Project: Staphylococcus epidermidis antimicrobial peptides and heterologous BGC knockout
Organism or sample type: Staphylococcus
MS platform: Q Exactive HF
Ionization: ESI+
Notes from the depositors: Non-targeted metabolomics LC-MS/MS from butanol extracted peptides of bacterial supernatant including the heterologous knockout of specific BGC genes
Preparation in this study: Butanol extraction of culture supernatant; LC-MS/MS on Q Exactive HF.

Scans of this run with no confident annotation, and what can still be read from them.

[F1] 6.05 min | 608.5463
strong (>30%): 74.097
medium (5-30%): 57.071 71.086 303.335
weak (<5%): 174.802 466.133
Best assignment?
Low-mass fragments fit 74.097 C4H12N+, 71.086 C5H11+. No formula scored well. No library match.

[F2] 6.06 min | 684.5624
strong (>30%): 71.086 [C5H11+] 89.060 133.086
medium (5-30%): 57.071 [C4H9+] 73.066 [C4H9O+] 74.097 85.102 [C6H13+] 87.045 [C4H7O2+] 117.092 [C6H13O2+] 177.113 217.217 [C13H29O2+]
weak (<5%): 69.071 [C5H9+] 83.086 [C6H11+] 97.102 [C7H13+] 99.117 111.117 [C8H15+] 303.333
Which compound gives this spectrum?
[M+NH4]+ of C36H74O10; a weak lead is CCCCCCCCCCCCCCCCCCOCCOCCOCCOCCOCCOCCOCCOCCOCCO or something close to it. Likely class: Organooxygen compounds.
Ranked candidates for C36H74O10 [M+NH4]+: CCCCCCCCCCCCCCCCCCOCCOCCOCCOCCOCCOCCOCCOCCOCCO: 0.53 | something else: 0.47

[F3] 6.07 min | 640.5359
strong (>30%): 57.071 [C4H9+] 89.060 133.086
medium (5-30%): 71.086 [C5H11+] 73.065 [C4H9O+] 74.097 85.102 [C6H13+] 97.101 [C7H13+] 177.112 219.137
weak (<5%): 83.086 [C6H11+] 87.044 [C4H7O2+] 99.117 107.071 303.335
Best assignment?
[M+NH4]+ of C34H70O9; a weak lead is CCCCCCCCCCCCCCCCCCOCCOCCOCCOCCOCCOCCOCCOCCO or something close to it.
Ranked candidates for C34H70O9 [M+NH4]+: CCCCCCCCCCCCCCCCCCOCCOCCOCCOCCOCCOCCOCCOCCO: 0.62 | something else: 0.38
